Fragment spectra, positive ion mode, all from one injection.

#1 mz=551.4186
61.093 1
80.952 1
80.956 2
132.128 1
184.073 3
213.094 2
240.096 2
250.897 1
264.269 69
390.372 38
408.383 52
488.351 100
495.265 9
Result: Best ion formula, uncertain: C28H60N2O6P+. tR 18.3 min.
Structure candidates for C28H56NO6P [M+NH4]+, most likely first: CCCCCCCCCCCCCC=CC(O)C(COP(=O)(O)OCC)NC(=O)CCCCCCC (in silico) (0.09); none of these (0.91)

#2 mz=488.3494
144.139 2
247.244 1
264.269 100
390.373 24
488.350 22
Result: Probably CerP 26:1;O2, C26H52NO6P, as [M+H-H2O]+. tR 18.2 min.

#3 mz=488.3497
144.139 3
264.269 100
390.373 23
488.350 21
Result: Peaks explained: 390.373 C26H48NO+, 264.269 C18H34N+. Probably CerP 26:1;O2, C26H52NO6P, as [M+H-H2O]+. tR 18.4 min.

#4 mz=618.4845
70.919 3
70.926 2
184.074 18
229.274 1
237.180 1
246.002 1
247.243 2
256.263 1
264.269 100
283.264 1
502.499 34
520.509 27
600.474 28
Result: Probably CerP 34:1;O2, C34H68NO6P, as [M+H]+. tR 18.2 min.

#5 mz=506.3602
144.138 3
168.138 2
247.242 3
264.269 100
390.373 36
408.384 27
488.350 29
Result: Fragment formulas: 488.350 C26H51NO5P+, 408.384 C26H50NO2+, 264.269 C18H34N+. Probably CerP 26:1;O2, C26H52NO6P, as [M+H]+. tR 18.3 min.

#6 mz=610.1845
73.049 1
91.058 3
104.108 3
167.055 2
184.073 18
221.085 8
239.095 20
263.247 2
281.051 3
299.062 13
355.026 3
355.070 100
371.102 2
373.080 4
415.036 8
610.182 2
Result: Likely siloxane background ion. tR 18.1 min.

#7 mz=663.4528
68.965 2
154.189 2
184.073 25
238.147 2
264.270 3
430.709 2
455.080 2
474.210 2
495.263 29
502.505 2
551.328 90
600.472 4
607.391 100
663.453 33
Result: Peaks explained: 607.391 C38H56O4P+, 551.328 C34H48O4P+. [M+H]+ of C42H63O4P, probably Tris(2,4-di-tert-butylphenyl)phosphate, CC(C)(C)c1ccc(OP(=O)(Oc2ccc(C(C)(C)C)cc2C(C)(C)C)Oc2ccc(C(C)(C)C)cc2C(C)(C)C)c(C(C)(C)C)c1. Class: Organic phosphoric acids and derivatives. tR 18.3 min.
Structure candidates for C42H63O4P [M+H]+, most likely first: Tris(2,4-di-tert-butylphenyl)phosphate, CC(C)(C)c1ccc(OP(=O)(Oc2ccc(C(C)(C)C)cc2C(C)(C)C)Oc2ccc(C(C)(C)C)cc2C(C)(C)C)c(C(C)(C)C)c1 (0.76); none of these (0.24)

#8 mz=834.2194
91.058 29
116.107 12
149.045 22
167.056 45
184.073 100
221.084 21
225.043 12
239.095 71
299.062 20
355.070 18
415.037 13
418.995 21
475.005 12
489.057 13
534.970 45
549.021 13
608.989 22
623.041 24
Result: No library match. No formula scored well. Small ions: 149.045 C5H9O5+, 116.107 C6H14NO+. tR 18.1 min.

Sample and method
Mass spectrometer: Q Exactive
Sample: material: lipid standard mix; method: reverse phase LC, Q Exactive, positive mode; run type: standard
Title: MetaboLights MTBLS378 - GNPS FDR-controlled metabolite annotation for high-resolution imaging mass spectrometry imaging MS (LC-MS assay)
Keywords: GNPS Metabolomics MetaboLights
